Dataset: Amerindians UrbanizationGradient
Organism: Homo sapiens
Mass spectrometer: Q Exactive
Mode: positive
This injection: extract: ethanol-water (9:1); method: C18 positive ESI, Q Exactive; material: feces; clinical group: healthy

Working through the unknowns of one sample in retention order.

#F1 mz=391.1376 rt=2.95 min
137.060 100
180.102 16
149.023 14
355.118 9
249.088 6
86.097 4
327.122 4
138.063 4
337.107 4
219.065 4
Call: Best ion formula, uncertain: C20H23O8+.
Annotated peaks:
  355.118 = C20H19O6+
  327.122 = C19H19O5+
  149.023 = C8H5O3+
  137.060 = C8H9O2+

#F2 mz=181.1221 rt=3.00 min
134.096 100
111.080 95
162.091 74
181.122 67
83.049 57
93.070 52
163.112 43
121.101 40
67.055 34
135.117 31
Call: Losses from the precursor: H2O to 163.112. Small ions: 134.096 C9H12N+, 93.070 C7H9+, 67.055 C5H7+.

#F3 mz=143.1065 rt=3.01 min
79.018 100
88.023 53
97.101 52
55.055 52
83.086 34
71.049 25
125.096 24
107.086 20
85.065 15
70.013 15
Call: C8H15O2+; most likely C8H14O2 as [M+H]+. No structure assigned.
Annotated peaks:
  125.096 = C8H13O+
  107.086 = C8H11+
  97.101 = C7H13+
  85.065 = C5H9O+
  83.086 = C6H11+
  71.049 = C4H7O+
  55.055 = C4H7+

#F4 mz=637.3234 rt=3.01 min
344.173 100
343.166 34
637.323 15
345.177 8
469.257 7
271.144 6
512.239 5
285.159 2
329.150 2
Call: C34H45N4O8+; most likely C17H22N2O4 as [2M+H]+. No structure assigned. Another ion of the same compound would help confirm this.
Annotated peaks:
  637.323 = precursor
  512.239 = C27H34N3O7+
  344.173 = C19H24N2O4+•
  343.166 = C19H23N2O4+
  271.144 = C16H19N2O2+

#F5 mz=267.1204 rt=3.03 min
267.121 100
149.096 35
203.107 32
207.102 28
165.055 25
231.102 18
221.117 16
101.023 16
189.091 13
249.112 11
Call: C12H20NaO5+; most likely C12H20O5 as [M+Na]+. No structure assigned. This scan alone may not settle the call.
Annotated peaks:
  267.121 = precursor
  207.102 = C12H15O3+
  189.091 = C12H13O2+
  165.055 = C9H9O3+
  149.096 = C10H13O+
  101.023 = C4H5O3+

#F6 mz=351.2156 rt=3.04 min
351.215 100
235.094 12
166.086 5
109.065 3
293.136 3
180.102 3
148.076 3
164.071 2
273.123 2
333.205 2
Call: C18H32NaO5+; most likely C18H32O5 as [M+Na]+. No structure assigned.
Annotated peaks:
  351.215 = precursor
  333.205 = C18H30NaO4+
  293.136 = C14H22NaO5+
  235.094 = C11H16NaO4+
  109.065 = C7H9O+

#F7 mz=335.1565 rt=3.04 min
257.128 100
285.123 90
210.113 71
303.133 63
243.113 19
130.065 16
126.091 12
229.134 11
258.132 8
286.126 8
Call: Small ions: 130.065 C9H8N+.

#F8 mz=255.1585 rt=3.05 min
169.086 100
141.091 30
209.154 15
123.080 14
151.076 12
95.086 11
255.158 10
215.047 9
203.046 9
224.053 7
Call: C14H23O4+; most likely C14H22O4 as [M+H]+. No structure assigned.
Annotated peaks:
  255.158 = precursor
  209.154 = C13H21O2+
  169.086 = C9H13O3+
  151.076 = C9H11O2+
  141.091 = C8H13O2+
  123.080 = C8H11O+
  95.086 = C7H11+

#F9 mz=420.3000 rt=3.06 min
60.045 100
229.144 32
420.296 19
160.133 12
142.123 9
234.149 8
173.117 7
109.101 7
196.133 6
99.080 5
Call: Small ions: 109.101 C8H13+, 60.045 C2H6NO+.

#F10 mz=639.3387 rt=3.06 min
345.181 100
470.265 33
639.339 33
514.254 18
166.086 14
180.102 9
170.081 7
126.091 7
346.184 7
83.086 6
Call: C34H47N4O8+; most likely C34H46N4O8 as [M+H]+. No structure assigned. Class: Tetrapyrroles and derivatives.
Annotated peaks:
  639.339 = precursor
  514.254 = C27H36N3O7+
  470.265 = C26H36N3O5+
  345.181 = C19H25N2O4+
  180.102 = C10H14NO2+
  170.081 = C8H12NO3+
  166.086 = C9H12NO2+
  126.091 = C7H12NO+
  83.086 = C6H11+

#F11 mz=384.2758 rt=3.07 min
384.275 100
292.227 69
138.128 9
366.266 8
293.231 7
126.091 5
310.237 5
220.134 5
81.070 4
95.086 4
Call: Losses from the precursor: H2O to 366.266. Tentative formulas, best first: C21H38NO5+, score 0.82. If right, neutral C21H37NO5, [M+H]+. If C21H38NO5+: fragment formulas: 366.266 C21H36NO4+, 310.237 C18H32NO3+, 292.227 C18H30NO2+, 138.128 C9H16N+, 126.091 C7H12NO+, 95.086 C7H11+, 81.070 C6H9+.

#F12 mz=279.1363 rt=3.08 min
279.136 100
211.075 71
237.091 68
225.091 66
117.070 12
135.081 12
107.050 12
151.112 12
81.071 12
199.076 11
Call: C19H19O2+; most likely C19H18O2 as [M+H]+. No structure assigned.
Annotated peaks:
  279.136 = precursor
  237.091 = C16H13O2+
  225.091 = C15H13O2+
  211.075 = C14H11O2+
  199.076 = C13H11O2+
  135.081 = C9H11O+
  117.070 = C9H9+
Possible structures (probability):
  Oc1ccc2cc1Oc1ccc(cc1)CCC=CC=CC2 as [M+H]+ (26%)
  Oc1ccc2cc1Oc1ccc(cc1)CCC=CC(O)CC2 as [M+H-H2O]+ (4%)
  not listed (70%)

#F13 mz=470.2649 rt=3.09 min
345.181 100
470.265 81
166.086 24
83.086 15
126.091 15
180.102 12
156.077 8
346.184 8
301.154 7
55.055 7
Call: Best ion formula, uncertain: C26H36N3O5+. Possibly formed in the source.
Annotated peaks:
  470.265 = precursor
  345.181 = C19H25N2O4+
  301.154 = C17H21N2O3+
  180.102 = C10H14NO2+
  166.086 = C9H12NO2+
  156.077 = C6H10N3O2+
  126.091 = C7H12NO+
  83.086 = C6H11+
  55.055 = C4H7+

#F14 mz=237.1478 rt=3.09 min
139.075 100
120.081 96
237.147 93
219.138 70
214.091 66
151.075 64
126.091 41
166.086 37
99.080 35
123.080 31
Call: Losses from the precursor: H2O to 219.138.

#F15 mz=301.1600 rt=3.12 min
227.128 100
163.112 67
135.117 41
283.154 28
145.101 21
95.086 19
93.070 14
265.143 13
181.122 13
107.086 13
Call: Small ions: 107.086 C8H11+, 95.086 C7H11+, 93.070 C7H9+.

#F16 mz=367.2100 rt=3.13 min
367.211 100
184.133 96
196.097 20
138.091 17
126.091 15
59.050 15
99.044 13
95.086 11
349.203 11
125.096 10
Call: The ion is C20H31O6+. This scan alone may not settle the call.

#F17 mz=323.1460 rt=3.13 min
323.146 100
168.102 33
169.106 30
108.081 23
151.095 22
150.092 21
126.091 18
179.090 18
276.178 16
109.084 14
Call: The ion is C15H24NaO6+. Another ion of the same compound would help confirm this. Much of the strong signal is not assigned to this ion.

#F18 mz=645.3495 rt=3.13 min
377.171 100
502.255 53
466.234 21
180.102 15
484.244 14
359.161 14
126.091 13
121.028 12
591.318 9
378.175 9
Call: C33H49N4O9+; most likely C33H48N4O9 as [M+H]+. No structure assigned.
Annotated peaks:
  591.318 = C33H43N4O6+
  502.255 = C26H36N3O7+
  484.244 = C26H34N3O6+
  466.234 = C26H32N3O5+
  377.171 = C19H25N2O6+
  359.161 = C19H23N2O5+
  180.102 = C10H14NO2+
  126.091 = C7H12NO+
  121.028 = C7H5O2+

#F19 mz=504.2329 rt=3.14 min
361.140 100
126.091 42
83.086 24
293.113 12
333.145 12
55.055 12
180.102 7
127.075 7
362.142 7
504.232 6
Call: Small ions: 83.086 C6H11+, 55.055 C4H7+. Tentative formulas, best first: C25H34N3O8+, score 0.22.

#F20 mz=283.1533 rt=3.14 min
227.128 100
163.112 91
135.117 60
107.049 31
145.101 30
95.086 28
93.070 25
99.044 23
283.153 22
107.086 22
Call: C15H23O5+; most likely C15H22O5 as [M+H]+. No structure assigned.
Annotated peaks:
  283.153 = precursor
  227.128 = C12H19O4+
  163.112 = C11H15O+
  145.101 = C11H13+
  107.086 = C8H11+
  107.049 = C7H7O+
  99.044 = C5H7O2+
  95.086 = C7H11+
  93.070 = C7H9+

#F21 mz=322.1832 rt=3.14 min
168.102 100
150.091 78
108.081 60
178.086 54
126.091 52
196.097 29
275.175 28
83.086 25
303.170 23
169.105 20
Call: C17H25N2O4+; most likely C17H24N2O4 as [M+H]+. No structure assigned. What was isolated is the M+1 isotope of that ion.

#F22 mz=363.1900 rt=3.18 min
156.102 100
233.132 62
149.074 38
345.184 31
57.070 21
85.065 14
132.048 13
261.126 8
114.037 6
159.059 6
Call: Small ions: 57.070 C4H9+.

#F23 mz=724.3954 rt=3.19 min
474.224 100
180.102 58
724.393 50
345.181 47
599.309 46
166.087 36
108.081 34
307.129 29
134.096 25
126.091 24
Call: Best ion formula, uncertain: C38H54N5O9+.
Annotated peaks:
  724.393 = precursor
  474.224 = C24H32N3O7+
  345.181 = C19H25N2O4+
  307.129 = C15H19N2O5+
  180.102 = C10H14NO2+
  166.087 = C9H12NO2+
  134.096 = C9H12N+
  126.091 = C7H12NO+
  108.081 = C7H10N+

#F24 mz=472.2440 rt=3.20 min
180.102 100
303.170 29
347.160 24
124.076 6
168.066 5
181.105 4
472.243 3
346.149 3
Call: C25H34N3O6+; most likely C25H33N3O6 as [M+H]+. No structure assigned. This scan alone may not settle the call.
Annotated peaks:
  472.243 = precursor
  347.160 = C18H23N2O5+
  303.170 = C17H23N2O3+
  180.102 = C10H14NO2+
  168.066 = C8H10NO3+
  124.076 = C7H10NO+

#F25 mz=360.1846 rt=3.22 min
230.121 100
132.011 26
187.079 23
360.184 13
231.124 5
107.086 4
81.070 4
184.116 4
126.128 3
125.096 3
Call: Best ion formula, uncertain: C17H30NO5S+.
Annotated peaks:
  360.184 = precursor
  230.121 = C11H20NO2S+
  187.079 = C9H15O2S+
  132.011 = C4H6NO2S+
  107.086 = C8H11+
  81.070 = C6H9+

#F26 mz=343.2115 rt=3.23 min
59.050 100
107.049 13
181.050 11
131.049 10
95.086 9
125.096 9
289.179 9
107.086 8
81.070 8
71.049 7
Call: C18H31O6+; most likely C18H30O6 as [M+H]+. No structure assigned. This scan alone may not settle the call.
Annotated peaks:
  289.179 = C18H25O3+
  181.050 = C9H9O4+
  131.049 = C9H7O+
  125.096 = C8H13O+
  107.086 = C8H11+
  107.049 = C7H7O+
  95.086 = C7H11+
  81.070 = C6H9+
  71.049 = C4H7O+
  59.050 = C3H7O+

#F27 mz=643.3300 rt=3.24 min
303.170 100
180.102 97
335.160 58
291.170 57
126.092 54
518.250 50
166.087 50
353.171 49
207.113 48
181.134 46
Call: Unassigned.

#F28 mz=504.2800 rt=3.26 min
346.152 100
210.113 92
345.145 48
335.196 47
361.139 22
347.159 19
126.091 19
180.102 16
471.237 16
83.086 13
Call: Best ion formula, uncertain: C24H42NO10+. This scan alone may not settle the call.

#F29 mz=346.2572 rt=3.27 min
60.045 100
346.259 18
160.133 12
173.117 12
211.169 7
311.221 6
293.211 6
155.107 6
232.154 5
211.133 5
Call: Best ion formula, uncertain: C18H36NO5+. This scan alone may not settle the call.
Annotated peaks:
  346.259 = precursor
  311.221 = C18H31O4+
  293.211 = C18H29O3+
  232.154 = C11H22NO4+
  211.169 = C13H23O2+
  173.117 = C9H17O3+
  160.133 = C8H18NO2+
  155.107 = C9H15O2+

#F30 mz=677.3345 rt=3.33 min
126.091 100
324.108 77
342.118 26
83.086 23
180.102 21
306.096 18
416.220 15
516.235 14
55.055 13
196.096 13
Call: Small ions: 83.086 C6H11+, 55.055 C4H7+.

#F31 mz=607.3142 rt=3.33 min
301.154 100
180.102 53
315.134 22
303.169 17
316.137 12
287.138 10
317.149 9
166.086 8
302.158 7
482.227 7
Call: C33H43N4O7+; most likely C33H42N4O7 as [M+H]+. No structure assigned. Class: Tetrapyrroles and derivatives.
Annotated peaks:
  482.227 = C26H32N3O6+
  317.149 = C17H21N2O4+
  316.137 = C12H20N4O6+•
  315.134 = C17H19N2O4+
  303.169 = C17H23N2O3+
  301.154 = C17H21N2O3+
  287.138 = C16H19N2O3+
  180.102 = C10H14NO2+
  166.086 = C9H12NO2+

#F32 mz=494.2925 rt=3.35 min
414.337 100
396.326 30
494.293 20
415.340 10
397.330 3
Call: C27H44NO5S+; most likely C27H43NO5S as [M+H]+. No structure assigned.
Annotated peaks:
  494.293 = precursor
  414.337 = C27H44NO2+
  396.326 = C27H42NO+

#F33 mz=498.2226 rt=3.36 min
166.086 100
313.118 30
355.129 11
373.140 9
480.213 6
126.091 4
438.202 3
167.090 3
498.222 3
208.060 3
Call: Best ion formula, uncertain: C26H32N3O7+.
Annotated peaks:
  498.222 = precursor
  480.213 = C26H30N3O6+
  373.140 = C19H21N2O6+
  355.129 = C19H19N2O5+
  313.118 = C17H17N2O4+
  166.086 = C9H12NO2+

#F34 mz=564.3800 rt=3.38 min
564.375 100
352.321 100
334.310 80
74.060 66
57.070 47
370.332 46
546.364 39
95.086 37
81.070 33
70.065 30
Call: Small ions: 95.086 C7H11+, 81.070 C6H9+, 74.060 C3H8NO+, 70.065 C4H8N+, 57.070 C4H9+. Tentative formulas, best first: C32H55NO5P+, score 0.20.
